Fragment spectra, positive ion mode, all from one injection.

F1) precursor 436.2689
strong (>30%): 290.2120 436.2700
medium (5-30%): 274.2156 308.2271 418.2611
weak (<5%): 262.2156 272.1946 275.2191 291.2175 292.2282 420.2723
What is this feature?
The ion is C24H38NO6+. Observed at 4.8 min.

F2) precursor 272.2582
strong (>30%): 254.2485 [C16H32NO+ (H2O lost)]
medium (5-30%): 86.0604 [C4H8NO+] 88.0772 100.0765 [C5H10NO+] 101.0781 255.2516 256.2655 272.2570 [precursor]
weak (<5%): 84.9604
Which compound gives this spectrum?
C16H34NO2+; most likely C16H33NO2 as [M+H]+. No structure assigned. Observed at 5.8 min.
Structure candidates for C16H33NO2 [M+H]+, most likely first: CCCCCCCCCCCCN1CCOC(O)C1 (in silico) 0.11 | not listed 0.89

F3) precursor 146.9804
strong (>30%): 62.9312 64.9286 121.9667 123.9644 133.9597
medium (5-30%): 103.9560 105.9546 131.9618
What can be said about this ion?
Likely inorganic or metal-containing ion. Observed at 8.3 min.

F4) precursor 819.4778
strong (>30%): 421.2340 [C18H39NaO7P+]
medium (5-30%): 321.1456 419.1843 422.2316 [C23H34O7+•] 423.2388
weak (<5%): 420.1856
Annotation?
Ion formula probably C36H78NaO14P2+. Observed at 7.3 min.

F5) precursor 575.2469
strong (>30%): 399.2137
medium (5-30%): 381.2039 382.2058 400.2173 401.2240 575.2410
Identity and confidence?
C28H40NaO11+; most likely C28H40O11 as [M+Na]+. No structure assigned. Observed at 5.4 min.

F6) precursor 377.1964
strong (>30%): 135.0809 [C9H11O+] 209.1167
medium (5-30%): 107.0494 [C7H7O+] 136.0848
weak (<5%): 210.1236
What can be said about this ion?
[M+H]+ of C21H28O6, probably Bisphenol A bis(2,3-dihydroxypropyl) ether, CC(C)(c1ccc(OCC(O)CO)cc1)c1ccc(OCC(O)CO)cc1. Likely class: Benzene and substituted derivatives. Observed at 4.8 min.
Structure candidates for C21H28O6 [M+H]+, most likely first: Bisphenol A bis(2,3-dihydroxypropyl) ether, CC(C)(c1ccc(OCC(O)CO)cc1)c1ccc(OCC(O)CO)cc1 0.85 | not listed 0.15

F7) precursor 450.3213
strong (>30%): 201.1645 [C15H21+] 215.1804 [C16H23+] 321.2596 339.2676 414.3007 [C26H40NO3+ (2 H2O lost)] 415.3067
medium (5-30%): 149.1335 [C11H17+] 159.1178 [C12H15+] 161.1329 [C12H17+] 225.1632 229.1588 [C16H21O+] 239.1792 [C18H23+] 322.2626 340.2729
Identity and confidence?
[M+H]+ of C26H43NO5, probably Glycoursodeoxycholic acid, CC(CCC(=O)NCC(=O)O)C1CCC2C3C(O)CC4CC(O)CCC4(C)C3CCC12C. Likely class: Steroids and steroid derivatives. Observed at 5.9 min.
Structure candidates for C26H43NO5 [M+H]+, most likely first: Glycoursodeoxycholic acid, CC(CCC(=O)NCC(=O)O)C1CCC2C3C(O)CC4CC(O)CCC4(C)C3CCC12C 0.81 | glycodeoxycholic acid, CC(CCC(=O)NCC(=O)O)C1CCC2C3CCC4CC(O)CCC4(C)C3CC(O)C12C 0.03 | not listed 0.16

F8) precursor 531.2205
strong (>30%): 309.1829 [C19H26NaO2+] 355.1878 [C20H28NaO4+] 531.2197 [precursor]
medium (5-30%): 199.0203 310.1858 356.1910 485.2159 [C25H34NaO8+ (CH2O2 lost)]
What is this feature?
C26H36NaO10+; most likely C26H36O10 as [M+Na]+. No structure assigned. Observed at 5.9 min.

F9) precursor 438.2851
strong (>30%): 274.2170 [C18H28NO+] 438.2845 [precursor]
medium (5-30%): 201.1267 246.2211 247.1320 275.2204 292.2277 [C18H30NO2+] 420.2710
weak (<5%): 233.0687
What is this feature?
Ion formula probably C24H40NO6+. Observed at 4.6 min.

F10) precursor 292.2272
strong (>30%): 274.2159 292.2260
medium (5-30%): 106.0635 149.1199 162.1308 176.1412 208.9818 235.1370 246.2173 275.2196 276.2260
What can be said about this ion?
The ion is C18H30NO2+. A better scan would help confirm this. Observed at 4.9 min.

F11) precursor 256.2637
strong (>30%): 256.2639 [precursor]
medium (5-30%): 88.0753 [C4H10NO+] 102.0919 [C5H12NO+]
weak (<5%): 94.0650 95.0859 [C7H11+] 97.0995 100.0775 130.1228 [C7H16NO+] 144.1390 [C8H18NO+] 186.1878
Annotation?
Likely Palmitamide, CCCCCCCCCCCCCCCC(N)=O or a close isomer (C16H33NO, [M+H]+). Likely class: Fatty Acyls. Observed at 8.3 min.
Structure candidates for C16H33NO [M+H]+, most likely first: Palmitamide, CCCCCCCCCCCCCCCC(N)=O 0.73 | not listed 0.27

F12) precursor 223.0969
strong (>30%): 139.0388 [C7H7O3+ (C5H8O lost)] 181.0863 [C10H13O3+ (C2H2O lost)]
medium (5-30%): 121.0286 [C7H5O2+] 135.0435 [C8H7O2+ (C4H8O2 lost)] 135.0797 152.0467 [C8H8O3+•] 153.0569 163.0751 [C10H11O2+ (C2H4O2 lost)] 182.0913
weak (<5%): 107.0508 121.0647 [C8H9O+] 136.0495 154.0612
What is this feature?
The ion is C12H15O4+. Likely class: Fatty Acyls. Observed at 5.2 min.
Structure candidates for C12H16O5 [M+H-H2O]+, most likely first: CMPF, CCCc1oc(CCC(=O)O)c(C(=O)O)c1C 0.30 | not listed 0.70

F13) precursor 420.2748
strong (>30%): 101.0599 [C5H9O2+] 111.0443 [C6H7O2+] 129.0553 [C6H9O3+] 183.1018 [C10H15O3+] 201.1119 [C10H17O4+]
medium (5-30%): 83.0506 102.0640 112.0475 130.0572 147.0650 [C6H11O4+] 202.1150 274.2151 420.2748 [precursor]
weak (<5%): 184.1060
Annotation?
Ion formula probably C24H38NO5+. A better scan would help confirm this. Observed at 5.1 min.

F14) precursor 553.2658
strong (>30%): 133.0663 147.0811 [C10H11O+] 323.2017 [C22H27O2+] 341.2117 [C22H29O3+]
medium (5-30%): 93.0712 95.0872 121.1009 [C9H13+] 135.1172 [C10H15+] 145.0633 145.1003 159.1151 173.0586 324.2029 342.2152
Annotation?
Ion formula probably C28H41O11+. Another ion of the same compound would help confirm this. Observed at 5.3 min.

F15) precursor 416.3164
strong (>30%): 107.0863 [C8H11+] 135.1175 [C10H15+] 147.1192 161.1324 [C12H17+] 213.1619 215.1796 [C16H23+] 229.1950 [C17H25+] 323.2734 [C24H35+ (C2H7NO3 lost)] 341.2845 [C24H37O+ (C2H5NO2 lost)]
medium (5-30%): 121.1010 [C9H13+] 133.1009 [C10H13+] 149.1340 199.1493 [C15H19+] 324.2763
What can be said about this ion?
Likely Glycolithocholic acid, CC(CCC(=O)NCC(=O)O)C1CCC2C3CCC4CC(O)CCC4(C)C3CCC12C or a close isomer (C26H43NO4, [M+H-H2O]+). Likely class: Steroids and steroid derivatives. Observed at 5.6 min.
Structure candidates for C26H43NO4 [M+H-H2O]+, most likely first: Glycolithocholic acid, CC(CCC(=O)NCC(=O)O)C1CCC2C3CCC4CC(O)CCC4(C)C3CCC12C 0.18 | not listed 0.82

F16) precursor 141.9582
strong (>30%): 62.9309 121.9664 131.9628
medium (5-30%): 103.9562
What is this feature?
Likely inorganic or metal-containing ion. Observed at 8.1 min.

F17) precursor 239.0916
strong (>30%): 165.0545 [C9H9O3+ (C3H6O2 lost)] 179.0698 [C10H11O3+ (C2H4O2 lost)] 193.0854 [C11H13O3+ (CH2O2 lost)]
medium (5-30%): 91.0545 [C7H7+] 105.0702 [C8H9+] 119.0850 [C9H11+] 133.0633 147.0448 [C9H7O2+ (C3H8O3 lost)] 147.0802 [C10H11O+ (C2H4O4 lost)] 149.0969 [C10H13O+ (C2H2O4 lost)] 175.0748 [C11H11O2+ (CH2O2 + H2O lost)] 178.0634 [C10H10O3+•] 180.0750 194.0899
Best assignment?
C12H15O5+; most likely C12H14O5 as [M+H]+. No structure assigned. Observed at 4.6 min.
Structure candidates for C12H14O5 [M+H]+, most likely first: 3-carboxy-4-methyl-5-propylene-2-furanpropanoic acid, CC=Cc1oc(CCC(=O)O)c(C(=O)O)c1C 0.22 | 3,4-dimethyl-5-carboxyethyl-2-furanacrylic acid, Cc1c(C=CC(=O)O)oc(CCC(=O)O)c1C 0.05 | not listed 0.73

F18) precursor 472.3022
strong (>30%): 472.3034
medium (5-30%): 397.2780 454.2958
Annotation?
The ion is C26H43NNaO5+. A better scan would help confirm this. Observed at 5.9 min.

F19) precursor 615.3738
strong (>30%): 385.3118 [C26H41O2+] 386.3150
medium (5-30%): 133.0994 141.0170 142.9355 161.1324 [C12H17+] 164.9185 201.1654 227.1850 349.2883 367.3026 368.2995 403.3204 [C26H43O3+] 404.3234
Identity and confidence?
C32H55O11+; most likely C32H54O11 as [M+H]+. No structure assigned. Likely class: Steroids and steroid derivatives. A better scan would help confirm this. Observed at 5.2 min.

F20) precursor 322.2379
strong (>30%): 290.2115 [C18H28NO2+ (CH4O lost)] 322.2376 [precursor]
medium (5-30%): 136.0745 179.1322 262.2159 291.2152
weak (<5%): 122.0610 [C7H8NO+] 123.0724 137.0819 178.1242 192.1397
Which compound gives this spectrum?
C19H32NO3+; most likely C19H31NO3 as [M+H]+. No structure assigned. A better scan would help confirm this. Observed at 5.3 min.
Structure candidates for C19H31NO3 [M+H]+, most likely first: Penicolinate D, COC(=O)c1ccc(CCCCCCCCCCC(C)O)cn1 0.09 | CCCCCCCCC1CCC(O)c2[nH]c(C)c(OC)c(=O)c21 0.03 | not listed 0.88

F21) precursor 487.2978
strong (>30%): 263.0471 [C13H12O4P+] 319.1101 [C17H20O4P+] 375.1719 [C21H28O4P+]
medium (5-30%): 264.0503 320.1118 376.1761 431.2342 [C25H36O4P+ (C4H8 lost)]
Which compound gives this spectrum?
Tentatively CC(C)(C)c1cc2c(c(C(C)(C)C)c1)OP(=O)(O)Oc1c(cc(C(C)(C)C)cc1C(C)(C)C)C2 (C29H43O4P, [M+H]+). Likely class: Organic phosphoric acids and derivatives. Observed at 8.2 min.
Structure candidates for C29H43O4P [M+H]+, most likely first: CC(C)(C)c1cc2c(c(C(C)(C)C)c1)OP(=O)(O)Oc1c(cc(C(C)(C)C)cc1C(C)(C)C)C2 0.53 | CC(C)(C)c1ccc2c(C(C)(C)C)c1Cc1c(C(C)(C)C)ccc(c1C(C)(C)C)OP(=O)(O)O2 0.04 | COP1(=O)Oc2c(cc(C(C)(C)C)cc2C(C)(C)C)-c2cc(C(C)(C)C)cc(C(C)(C)C)c2O1 0.04 | CC(C)(C)c1cc2c(c(C(C)(C)C)c1)Cc1c(cc(C(C)(C)C)cc1C(C)(C)C)OP(=O)(O)O2 0.04 | not listed 0.35

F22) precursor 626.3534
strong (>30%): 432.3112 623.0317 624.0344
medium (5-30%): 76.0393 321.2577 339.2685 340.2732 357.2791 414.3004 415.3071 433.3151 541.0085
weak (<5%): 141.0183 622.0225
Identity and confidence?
C32H52NO11+; most likely C32H51NO11 as [M+H]+. No structure assigned. Observed at 5.3 min.

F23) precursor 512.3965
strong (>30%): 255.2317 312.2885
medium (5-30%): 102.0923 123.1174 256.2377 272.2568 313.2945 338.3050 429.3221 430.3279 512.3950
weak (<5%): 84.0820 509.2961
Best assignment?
C29H54NO6+; most likely C29H53NO6 as [M+H]+. No structure assigned. Observed at 7.3 min.

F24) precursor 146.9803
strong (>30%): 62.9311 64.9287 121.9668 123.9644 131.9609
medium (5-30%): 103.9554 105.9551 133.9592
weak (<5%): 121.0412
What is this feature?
Likely inorganic or metal-containing ion. Observed at 7.4 min.

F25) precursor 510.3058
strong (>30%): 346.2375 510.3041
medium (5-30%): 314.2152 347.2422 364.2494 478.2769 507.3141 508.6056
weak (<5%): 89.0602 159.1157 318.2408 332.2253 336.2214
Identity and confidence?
Ion formula probably C25H45NNaO8+. Another ion of the same compound would help confirm this. Observed at 4.6 min.

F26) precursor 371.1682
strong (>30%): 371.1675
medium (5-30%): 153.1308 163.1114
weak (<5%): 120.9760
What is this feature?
Ion formula probably C16H28NaO8+. Another ion of the same compound would help confirm this. Observed at 4.5 min.

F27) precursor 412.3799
strong (>30%): 255.2328 [C16H31O2+] 312.2908 [C19H38NO2+] 412.3792 [precursor]
medium (5-30%): 85.0649 [C5H9O+] 102.0922 [C5H12NO+] 103.0913 128.1103 256.2341 272.2566 313.2899 [C23H37+ (C2H13NO3 lost)]
weak (<5%): 123.1172 [C9H15+]
Identity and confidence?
C25H50NO3+; most likely C25H49NO3 as [M+H]+. No structure assigned. Likely class: Fatty Acyls. Observed at 7.1 min.
Structure candidates for C25H49NO3 [M+H]+, most likely first: CCCCCCCCCCCCCC(=O)OCCN1C(C)(C)CC(O)CC1(C)C (in silico) 0.18 | not listed 0.82

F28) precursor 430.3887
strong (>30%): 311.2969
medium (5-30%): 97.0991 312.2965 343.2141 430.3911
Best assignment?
The ion is C25H52NO4+. A better scan would help confirm this. Observed at 8.0 min.

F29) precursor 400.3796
strong (>30%): 311.2950 [C20H39O2+ (C4H11NO lost)]
medium (5-30%): 115.9613 312.2962
Identity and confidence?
[M]+ of C24H50NO3; a weak lead is 2-hydroxyethyl-dimethyl-(2-octadecanoyloxyethyl)azanium, CCCCCCCCCCCCCCCCCC(=O)OCC[N+](C)(C)CCO or something close to it. Observed at 8.2 min.
Structure candidates for C24H50NO3 [M]+, most likely first: 2-hydroxyethyl-dimethyl-(2-octadecanoyloxyethyl)azanium, CCCCCCCCCCCCCCCCCC(=O)OCC[N+](C)(C)CCO 0.59 | not listed 0.41

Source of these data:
Species: Homo sapiens
Instrument: maXis
Preparation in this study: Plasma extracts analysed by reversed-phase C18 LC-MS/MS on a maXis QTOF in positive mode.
Run details: material: blood plasma; method: C18 reversed phase, positive mode, maXis QTOF
Study: ONR - Human-Plasma - QTOF
Accession: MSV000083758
